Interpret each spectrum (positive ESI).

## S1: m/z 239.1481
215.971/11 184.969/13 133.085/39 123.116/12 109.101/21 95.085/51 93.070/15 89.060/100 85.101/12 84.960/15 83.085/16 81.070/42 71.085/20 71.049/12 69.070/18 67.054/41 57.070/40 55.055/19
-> Best ion formula, uncertain: C10H23O6+. Confidence 0.85. tR 7.5 min.

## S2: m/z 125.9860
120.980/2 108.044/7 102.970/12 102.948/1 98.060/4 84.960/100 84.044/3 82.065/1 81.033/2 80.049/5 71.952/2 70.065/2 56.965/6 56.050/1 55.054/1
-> Likely calcium adduct ion: CaC3H4NO2+. Confidence 0.65. tR 7.5 min.

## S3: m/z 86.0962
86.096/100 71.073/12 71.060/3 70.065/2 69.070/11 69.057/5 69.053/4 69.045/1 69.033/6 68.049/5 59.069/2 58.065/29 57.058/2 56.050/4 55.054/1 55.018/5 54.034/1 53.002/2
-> Ion C5H12N+, likely [M+H]+ of C5H11N; structure open. Likely class: Organonitrogen compounds. Confidence 0.79. tR 5.5 min.

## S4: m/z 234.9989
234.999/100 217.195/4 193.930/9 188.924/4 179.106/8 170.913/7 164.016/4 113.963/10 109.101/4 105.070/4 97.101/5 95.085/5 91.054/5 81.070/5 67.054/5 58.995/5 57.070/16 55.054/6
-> Main product ions: 164.016 C8H6NOS+, 58.995 C2H3S+. Ion C10H7N2OS2+, likely [M+H]+ of C10H6N2OS2; structure open. tR 7.2 min.

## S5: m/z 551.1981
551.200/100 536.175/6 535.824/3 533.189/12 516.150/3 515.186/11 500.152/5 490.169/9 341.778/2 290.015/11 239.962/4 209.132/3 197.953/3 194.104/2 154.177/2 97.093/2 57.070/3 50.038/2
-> Losses from the precursor: H2O to 533.189. Fragments with one fitting formula: 57.070 C4H9+. tR 6.0 min.

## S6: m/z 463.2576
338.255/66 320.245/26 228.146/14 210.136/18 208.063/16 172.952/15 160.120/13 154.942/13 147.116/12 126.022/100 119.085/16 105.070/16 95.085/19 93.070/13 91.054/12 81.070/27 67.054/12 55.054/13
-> Formula candidates: C20H39N4O6S+ (92% of fragment height). Fragments with one fitting formula: 119.085 C9H11+, 95.085 C7H11+, 81.070 C6H9+. tR 5.9 min.

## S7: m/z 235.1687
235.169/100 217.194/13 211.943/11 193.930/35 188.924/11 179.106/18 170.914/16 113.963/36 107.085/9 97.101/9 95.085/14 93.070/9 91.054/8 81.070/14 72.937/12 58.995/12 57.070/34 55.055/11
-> Ion formula C15H23O2+; adduct and structure open. Confidence 0.98. tR 6.8 min.

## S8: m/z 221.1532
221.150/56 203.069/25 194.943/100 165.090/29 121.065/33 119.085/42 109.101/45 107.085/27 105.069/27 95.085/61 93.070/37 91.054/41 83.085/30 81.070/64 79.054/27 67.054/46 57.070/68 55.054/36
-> Losses from the precursor: C4H8 to 165.090. Fragments with one fitting formula: 95.085 C7H11+, 81.070 C6H9+, 57.070 C4H9+. tR 7.1 min.

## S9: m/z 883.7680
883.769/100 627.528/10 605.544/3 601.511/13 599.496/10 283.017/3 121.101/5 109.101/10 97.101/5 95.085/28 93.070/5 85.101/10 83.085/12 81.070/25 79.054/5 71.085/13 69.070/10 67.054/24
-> Ion C55H104NaO6+, likely [M+Na]+ of C55H104O6; structure open. Likely class: Glycerolipids. Confidence 0.84. tR 5.5 min.

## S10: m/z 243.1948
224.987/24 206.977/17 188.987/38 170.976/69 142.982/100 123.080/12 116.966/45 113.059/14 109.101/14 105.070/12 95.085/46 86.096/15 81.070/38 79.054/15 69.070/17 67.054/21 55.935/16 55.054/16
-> Fragments with one fitting formula: 95.085 C7H11+, 81.070 C6H9+, 67.054 C5H7+. tR 7.2 min.

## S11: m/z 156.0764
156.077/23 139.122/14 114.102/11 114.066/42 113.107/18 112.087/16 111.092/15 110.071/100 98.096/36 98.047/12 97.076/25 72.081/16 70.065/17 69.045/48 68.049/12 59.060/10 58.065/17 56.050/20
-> Fragment formulas: 114.066 C4H8N3O+, 110.071 C5H8N3+, 97.076 C5H9N2+, 69.045 C3H5N2+, 58.065 C3H8N+, 56.050 C3H6N+. [M+H]+ of C6H9N3O2, probably histidine, NC(Cc1c[nH]cn1)C(=O)O. Confidence 0.71. tR 5.5 min.
Possible structures for C6H9N3O2 [M+H]+ (probability): 0.71 histidine, NC(Cc1c[nH]cn1)C(=O)O; 0.29 other

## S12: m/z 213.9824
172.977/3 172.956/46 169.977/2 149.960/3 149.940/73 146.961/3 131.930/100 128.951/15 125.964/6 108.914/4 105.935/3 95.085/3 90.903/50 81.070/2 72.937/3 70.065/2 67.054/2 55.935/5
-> Likely inorganic or metal-containing ion. Confidence 0.80. tR 5.9 min.

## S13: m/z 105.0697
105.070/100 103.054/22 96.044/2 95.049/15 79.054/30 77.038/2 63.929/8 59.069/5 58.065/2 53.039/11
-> Ion formula C8H9+; adduct and structure open. tR 6.1 min.

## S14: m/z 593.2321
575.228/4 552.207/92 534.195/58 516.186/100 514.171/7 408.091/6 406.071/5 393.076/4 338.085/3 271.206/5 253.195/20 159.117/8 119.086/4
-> Formula candidates: C28H37N2O12+ (88% of fragment height). Fragments with one fitting formula: 159.117 C12H15+. tR 6.2 min.

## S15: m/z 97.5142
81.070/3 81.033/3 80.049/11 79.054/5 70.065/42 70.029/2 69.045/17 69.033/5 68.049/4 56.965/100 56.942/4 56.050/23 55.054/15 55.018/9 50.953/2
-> Unknown. tR 6.0 min.

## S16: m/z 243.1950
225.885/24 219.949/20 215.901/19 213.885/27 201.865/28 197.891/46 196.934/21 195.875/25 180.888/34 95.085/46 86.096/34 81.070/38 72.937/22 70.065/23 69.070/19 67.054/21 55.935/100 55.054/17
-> Fragments with one fitting formula: 95.085 C7H11+, 81.070 C6H9+, 67.054 C5H7+. tR 6.3 min.

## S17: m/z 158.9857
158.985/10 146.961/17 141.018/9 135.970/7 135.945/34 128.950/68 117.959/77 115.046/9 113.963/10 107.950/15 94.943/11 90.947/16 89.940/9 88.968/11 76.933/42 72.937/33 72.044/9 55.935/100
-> Likely inorganic or metal-containing ion. Confidence 0.80. tR 6.0 min.

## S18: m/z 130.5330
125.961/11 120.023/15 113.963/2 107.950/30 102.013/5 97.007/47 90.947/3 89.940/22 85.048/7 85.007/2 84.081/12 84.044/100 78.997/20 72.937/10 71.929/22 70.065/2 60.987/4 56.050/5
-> Unassigned. tR 6.2 min.

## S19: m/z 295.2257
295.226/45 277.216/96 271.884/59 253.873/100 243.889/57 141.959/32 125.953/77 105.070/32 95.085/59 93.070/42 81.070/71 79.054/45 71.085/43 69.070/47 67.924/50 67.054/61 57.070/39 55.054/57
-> Fragments: 277.216 C18H29O2+, 95.085 C7H11+, 81.070 C6H9+, 67.054 C5H7+. Ion formula C18H31O3+; adduct and structure open. Confidence 0.99. tR 5.7 min.

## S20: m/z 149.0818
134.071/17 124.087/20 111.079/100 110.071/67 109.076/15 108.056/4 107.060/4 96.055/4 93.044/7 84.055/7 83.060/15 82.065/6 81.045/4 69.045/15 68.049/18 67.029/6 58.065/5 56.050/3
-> Best ion formula, uncertain: C7H9N4+. tR 5.4 min.

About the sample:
Sample origin: Mus musculus
Acquired on: Q Exactive
Preparation in this study: Aqueous-organic mixed extraction of stomach tissue; reverse phase C8 LC, Q Exactive Plus, positive ESI, data-dependent MS2.
Run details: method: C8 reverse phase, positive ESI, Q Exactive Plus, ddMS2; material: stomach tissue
Project: Mice GIMap Stomach Positive
Repository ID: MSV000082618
